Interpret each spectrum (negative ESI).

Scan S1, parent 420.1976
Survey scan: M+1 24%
strong (>30%): 199.1076 [C9H15N2O3-]
medium (5-30%): 59.0154 89.0254 [C3H5O3-] 100.0390 [C4H6NO2-] 101.0223 119.0345 [C4H7O4-] 155.1171 420.1964 [precursor]
weak (<5%): 54.0366 74.0285 101.0421 113.0262 114.0593 200.1121
ID: Ion formula probably C17H30N3O9-. Estimated probability 0.63. Retention 5.7 min.
Ranked candidates for C17H31N3O9 [M-H]-: 0.06 CC(=O)NC1C(OC(C)C(NC(=O)C(N)C(C)C)C(=O)O)OC(CO)C(O)C1O (in silico); 0.04 CC(=O)NC1C(OC(C)C(N)C(=O)NC(C(=O)O)C(C)C)OC(CO)C(O)C1O (in silico); 0.90 something else

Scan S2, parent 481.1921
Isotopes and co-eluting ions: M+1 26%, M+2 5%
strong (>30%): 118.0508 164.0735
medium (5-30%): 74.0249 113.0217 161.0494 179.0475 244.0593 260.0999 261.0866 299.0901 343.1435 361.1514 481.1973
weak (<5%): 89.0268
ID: Low-mass fragments fit 118.0508 C4H8NO3-, 74.0249 C2H4NO2-. Retention 5.7 min.

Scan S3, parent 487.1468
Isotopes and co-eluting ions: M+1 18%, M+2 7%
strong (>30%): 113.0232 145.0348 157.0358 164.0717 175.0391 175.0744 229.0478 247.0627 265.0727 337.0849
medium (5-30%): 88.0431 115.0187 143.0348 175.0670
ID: Ion formula probably C21H27O13-. A better scan would help confirm this. Retention 5.7 min.

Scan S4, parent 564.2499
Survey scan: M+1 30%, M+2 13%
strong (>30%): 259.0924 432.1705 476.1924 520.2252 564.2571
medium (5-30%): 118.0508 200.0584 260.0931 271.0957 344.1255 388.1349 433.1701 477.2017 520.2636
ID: Low-mass fragments fit 118.0508 C4H8NO3-. Retention 5.7 min.

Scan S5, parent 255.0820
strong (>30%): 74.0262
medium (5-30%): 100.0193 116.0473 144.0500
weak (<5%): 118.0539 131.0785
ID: Formula candidates: C11H15N2O3S- (score 0.27, explains 100%). Low-mass fragments fit 74.0262 C2H4NO2-. Often a marker: 74.0262 (glycinate); isomers are possible. Retention 5.7 min.

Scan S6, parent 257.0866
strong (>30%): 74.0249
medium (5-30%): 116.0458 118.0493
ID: The ion is C8H17O9-. This ion alone may not settle the call. Much of the strong signal is not assigned to this ion. Retention 5.7 min.

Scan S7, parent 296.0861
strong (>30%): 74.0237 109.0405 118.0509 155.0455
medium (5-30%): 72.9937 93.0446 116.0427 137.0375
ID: Low-mass fragments fit 118.0509 C4H8NO3-, 74.0237 C2H4NO2-, 72.9937 C2HO3-. Often a marker: 74.0237 (glycinate); isomers are possible. Retention 5.7 min.

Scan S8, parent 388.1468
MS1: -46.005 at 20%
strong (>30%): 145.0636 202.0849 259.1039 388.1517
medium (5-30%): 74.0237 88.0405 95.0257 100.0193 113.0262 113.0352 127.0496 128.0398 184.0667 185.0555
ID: Precursor loses C5H7NO3 to 259.1039. Low-mass fragments fit 88.0405 C3H6NO2-, 74.0237 C2H4NO2-. Retention 5.7 min.

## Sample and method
Source: Homo sapiens
Acquired on: ABI Sciex 6600 TripleTOF
Strain: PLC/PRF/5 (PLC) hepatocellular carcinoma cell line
Genotype: wild type
Material: Cultured cells
Run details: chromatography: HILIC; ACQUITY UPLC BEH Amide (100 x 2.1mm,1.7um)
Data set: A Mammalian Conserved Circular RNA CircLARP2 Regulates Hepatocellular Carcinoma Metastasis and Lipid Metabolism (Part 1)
